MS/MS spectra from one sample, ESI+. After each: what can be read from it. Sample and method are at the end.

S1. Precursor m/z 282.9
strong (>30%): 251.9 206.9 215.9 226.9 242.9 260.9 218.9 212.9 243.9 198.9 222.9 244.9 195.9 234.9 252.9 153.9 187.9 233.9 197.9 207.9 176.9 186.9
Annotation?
Reads as inorganic or metal-containing ion. Confidence 0.65. Elutes at 13.8 min.

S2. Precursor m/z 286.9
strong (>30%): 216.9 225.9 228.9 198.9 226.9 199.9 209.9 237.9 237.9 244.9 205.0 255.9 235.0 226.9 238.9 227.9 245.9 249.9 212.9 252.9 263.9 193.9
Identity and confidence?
Reads as inorganic or metal-containing ion. Confidence 0.65. Elutes at 13.8 min.

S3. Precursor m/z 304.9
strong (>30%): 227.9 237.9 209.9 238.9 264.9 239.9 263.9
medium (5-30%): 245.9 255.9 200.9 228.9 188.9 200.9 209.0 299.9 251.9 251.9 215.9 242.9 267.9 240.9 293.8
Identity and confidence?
Reads as inorganic or metal-containing ion. Confidence 0.65. Elutes at 14.0 min.

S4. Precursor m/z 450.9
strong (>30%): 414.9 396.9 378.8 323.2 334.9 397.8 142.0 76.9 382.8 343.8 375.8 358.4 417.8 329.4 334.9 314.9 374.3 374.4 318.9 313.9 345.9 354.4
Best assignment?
Reads as inorganic or metal-containing ion. Confidence 0.65. Elutes at 13.8 min.

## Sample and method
The study covers: Acropora yongei, Pocillopora damicornis, Bryopsis, Halimeda
MS platform: maXis
This injection: method: maXis instrument
Dataset: coral-algae laboratory interaction experiments
